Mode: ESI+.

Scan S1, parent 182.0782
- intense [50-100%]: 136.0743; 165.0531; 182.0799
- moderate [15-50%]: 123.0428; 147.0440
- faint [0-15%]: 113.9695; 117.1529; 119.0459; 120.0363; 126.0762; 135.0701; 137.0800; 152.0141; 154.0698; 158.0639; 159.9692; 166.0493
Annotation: Best ion formula, uncertain: C7H13NNaO3+. A better scan would help confirm this. Observed at 0.4 min.
Fragment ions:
- 182.0799 precursor
- 165.0531 C7H10NaO3+ loss of NH3
- 136.0743 C6H11NNaO+ loss of CH2O2
- 119.0459 C6H8NaO+ loss of CH5NO2

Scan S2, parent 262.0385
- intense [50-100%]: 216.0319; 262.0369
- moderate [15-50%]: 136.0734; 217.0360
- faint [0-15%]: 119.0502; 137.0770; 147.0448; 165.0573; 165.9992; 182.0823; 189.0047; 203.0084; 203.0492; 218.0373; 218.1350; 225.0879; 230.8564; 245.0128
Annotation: C9H12NO6S+; most likely C9H11NO6S as [M+H]+. No structure assigned. Class: Carboxylic acids and derivatives. A better scan would help confirm this. Observed at 0.4 min.
Candidates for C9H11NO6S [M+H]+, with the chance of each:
- tyrosine O-sulfate, NC(Cc1ccc(OS(=O)(=O)O)cc1)C(=O)O (31%)
- 2-amino-3-(2-sulfooxyphenyl)propanoic acid, NC(Cc1ccccc1OS(=O)(=O)O)C(=O)O (5%)
- none of these (64%)
Fragment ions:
- 262.0369 precursor
- 245.0128 C9H9O6S+ loss of NH3
- 216.0319 C8H10NO4S+ loss of CH2O2
- 182.0823 C9H12NO3+ loss of SO3
- 136.0734 C8H10NO+ loss of CH2O5S
- 119.0502 C8H7O+ loss of CH5NO5S

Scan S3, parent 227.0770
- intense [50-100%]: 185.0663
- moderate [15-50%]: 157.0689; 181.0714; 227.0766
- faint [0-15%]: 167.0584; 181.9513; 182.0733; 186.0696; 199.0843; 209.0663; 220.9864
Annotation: Tentatively 5-Acetylamino-6-formylamino-3-methyluracil, CC(=O)Nc1c(NC=O)[nH]c(=O)n(C)c1=O (C8H10N4O4, [M+H]+). A better scan would help confirm this. Observed at 0.4 min.
Candidates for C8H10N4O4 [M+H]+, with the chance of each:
- 5-Acetylamino-6-formylamino-3-methyluracil, CC(=O)Nc1c(NC=O)[nH]c(=O)n(C)c1=O (54%)
- CC(=O)Nc1[nH]c(=O)n(C)c(=O)c1NC=O (5%)
- none of these (41%)
Fragment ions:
- 227.0766 precursor
- 209.0663 C8H9N4O3+ loss of H2O
- 185.0663 C6H9N4O3+ loss of C2H2O
- 181.0714 C7H9N4O2+ loss of CH2O2

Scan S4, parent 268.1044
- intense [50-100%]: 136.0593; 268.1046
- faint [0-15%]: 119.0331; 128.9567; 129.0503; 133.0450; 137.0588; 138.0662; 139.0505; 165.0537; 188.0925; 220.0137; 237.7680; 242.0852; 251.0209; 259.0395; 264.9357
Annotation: [M+H]+ of C10H13N5O4, probably Adenosine, Nc1ncnc2c1ncn2C1OC(CO)C(O)C1O. Observed at 0.4 min.
Candidates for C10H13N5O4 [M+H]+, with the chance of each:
- Adenosine, Nc1ncnc2c1ncn2C1OC(CO)C(O)C1O (74%)
- none of these (26%)
Fragment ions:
- 268.1046 precursor
- 242.0852 C8H12N5O4+ loss of C2H2
- 139.0505 C6H7N2O2+ loss of C4H7N3O2
- 136.0593 C4H10NO4+ loss of C6H4N4

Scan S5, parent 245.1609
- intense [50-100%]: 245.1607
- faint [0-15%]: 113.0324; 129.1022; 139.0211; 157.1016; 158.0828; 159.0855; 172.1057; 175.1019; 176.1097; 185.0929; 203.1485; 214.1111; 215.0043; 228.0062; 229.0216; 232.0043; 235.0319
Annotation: Losses from the precursor: C2H2O to 203.1485. Low-mass fragments fit 113.0324 C4H5N2O2+. Observed at 0.4 min.

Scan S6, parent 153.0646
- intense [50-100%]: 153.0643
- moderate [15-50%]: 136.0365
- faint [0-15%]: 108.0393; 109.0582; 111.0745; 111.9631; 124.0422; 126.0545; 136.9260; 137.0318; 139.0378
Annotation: Composition C7H9N2O2+; not identified further. A better scan would help confirm this. Observed at 0.4 min.

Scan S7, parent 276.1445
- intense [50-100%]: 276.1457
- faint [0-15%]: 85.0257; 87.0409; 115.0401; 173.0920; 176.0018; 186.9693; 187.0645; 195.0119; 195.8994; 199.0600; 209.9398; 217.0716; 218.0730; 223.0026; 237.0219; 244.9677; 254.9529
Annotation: Best ion formula, uncertain: C12H22NO6+. A better scan would help confirm this. Observed at 0.4 min.

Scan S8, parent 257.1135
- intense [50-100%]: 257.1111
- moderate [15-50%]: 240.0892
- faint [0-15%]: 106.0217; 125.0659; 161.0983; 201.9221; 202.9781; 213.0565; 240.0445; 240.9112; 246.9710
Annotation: Best ion formula, uncertain: C11H17N2O5+. A better scan would help confirm this. Observed at 0.5 min.

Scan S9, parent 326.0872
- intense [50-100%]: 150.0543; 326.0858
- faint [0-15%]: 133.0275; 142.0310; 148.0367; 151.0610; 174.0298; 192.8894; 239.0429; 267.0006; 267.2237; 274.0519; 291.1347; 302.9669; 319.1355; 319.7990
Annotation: C14H16NO8+; most likely C14H15NO8 as [M+H]+. No structure assigned. Class: Organooxygen compounds. A better scan would help confirm this. Observed at 0.5 min.
Fragment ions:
- 326.0858 precursor
- 274.0519 C10H12NO8+ loss of C4H4
- 151.0610 C5H11O5+ loss of C9H5NO3
- 150.0543 C8H8NO2+ loss of C6H8O6
- 133.0275 C8H5O2+ loss of C6H11NO6

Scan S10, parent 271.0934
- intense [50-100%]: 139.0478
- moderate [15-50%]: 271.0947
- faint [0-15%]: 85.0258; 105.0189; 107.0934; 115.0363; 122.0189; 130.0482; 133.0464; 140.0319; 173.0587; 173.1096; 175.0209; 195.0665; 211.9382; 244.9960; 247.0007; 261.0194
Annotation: C11H15N2O6+; most likely C11H14N2O6 as [M+H]+. No structure assigned. A better scan would help confirm this. Observed at 0.5 min.
Candidates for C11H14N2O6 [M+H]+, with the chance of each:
- 1 Beta-ribofuranosylpyridin-4-one 3-carboxamide, NC(=O)c1cn(C2OC(CO)C(O)C2O)ccc1=O (13%)
- NC(=O)c1cccn(C2OC(CO)C(O)C2O)c1=O (5%)
- none of these (82%)
Fragment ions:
- 140.0319 C6H6NO3+ loss of C5H9NO3
- 130.0482 C5H8NO3+ loss of C6H7NO3
- 105.0189 C3H5O4+ loss of C8H10N2O2

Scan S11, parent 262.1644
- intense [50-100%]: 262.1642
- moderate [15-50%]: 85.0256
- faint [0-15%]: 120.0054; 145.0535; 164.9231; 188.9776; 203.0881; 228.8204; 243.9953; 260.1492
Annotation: Best ion formula, uncertain: C12H24NO5+. A better scan would help confirm this. Observed at 0.5 min.

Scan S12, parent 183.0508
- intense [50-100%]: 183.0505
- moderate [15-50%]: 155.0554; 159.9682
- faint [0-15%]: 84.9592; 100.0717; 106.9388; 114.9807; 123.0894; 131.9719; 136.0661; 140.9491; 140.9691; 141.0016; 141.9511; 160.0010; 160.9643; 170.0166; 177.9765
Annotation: Best ion formula, uncertain: C6H7N4O3+. A better scan would help confirm this. Observed at 0.5 min.

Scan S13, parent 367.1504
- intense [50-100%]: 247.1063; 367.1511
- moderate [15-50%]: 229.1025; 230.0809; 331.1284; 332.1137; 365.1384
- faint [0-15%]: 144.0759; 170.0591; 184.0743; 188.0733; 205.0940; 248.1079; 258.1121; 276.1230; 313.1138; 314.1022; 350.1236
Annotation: Tentatively Tryptophan 2-C-mannoside, NC(Cc1c(C2OC(CO)C(O)C(O)C2O)[nH]c2ccccc12)C(=O)O or a related isomer (C17H22N2O7, [M+H]+). Observed at 0.6 min.
Candidates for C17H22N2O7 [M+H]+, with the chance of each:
- Tryptophan 2-C-mannoside, NC(Cc1c(C2OC(CO)C(O)C(O)C2O)[nH]c2ccccc12)C(=O)O (39%)
- O=C(O)C1Cc2c([nH]c3ccccc23)C(C(O)C(O)C(O)C(O)CO)N1 (9%)
- none of these (52%)
Fragment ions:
- 367.1511 precursor
- 350.1236 C17H20NO7+ loss of NH3
- 332.1137 C17H18NO6+ loss of H2O + NH3
- 331.1284 C17H19N2O5+ loss of 2 H2O
- 314.1022 C17H16NO5+ loss of 2 H2O + NH3
- 276.1230 C15H18NO4+ loss of C2H5NO3
- 258.1121 C15H16NO3+ loss of C2H7NO4
- 247.1063 C13H15N2O3+ loss of C4H8O4
- 230.0809 C13H12NO3+ loss of C4H11NO4
- 229.1025 C6H17N2O7+ loss of C11H6
- 184.0743 C12H10NO+ loss of C5H13NO6
- 170.0591 C11H8NO+ loss of C6H15NO6

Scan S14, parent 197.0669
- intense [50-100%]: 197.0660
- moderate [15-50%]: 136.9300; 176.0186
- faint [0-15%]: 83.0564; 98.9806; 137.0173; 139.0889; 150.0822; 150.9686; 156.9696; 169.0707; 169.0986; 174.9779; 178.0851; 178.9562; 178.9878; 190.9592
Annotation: Composition C7H9N4O3+; not identified further. A better scan would help confirm this. Observed at 0.9 min.

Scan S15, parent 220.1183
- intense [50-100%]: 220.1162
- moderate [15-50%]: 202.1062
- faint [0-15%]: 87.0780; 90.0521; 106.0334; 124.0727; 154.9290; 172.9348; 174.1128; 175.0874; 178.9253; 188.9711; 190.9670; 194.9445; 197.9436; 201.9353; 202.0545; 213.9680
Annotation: Composition C9H18NO5+; not identified further. A better scan would help confirm this. Observed at 0.9 min.

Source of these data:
Organism: Homo sapiens
Acquired on: maXis
Study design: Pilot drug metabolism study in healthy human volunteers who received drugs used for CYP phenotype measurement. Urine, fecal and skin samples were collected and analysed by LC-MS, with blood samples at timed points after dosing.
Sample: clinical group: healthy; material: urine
Data set: DrugMetabolism
Tags: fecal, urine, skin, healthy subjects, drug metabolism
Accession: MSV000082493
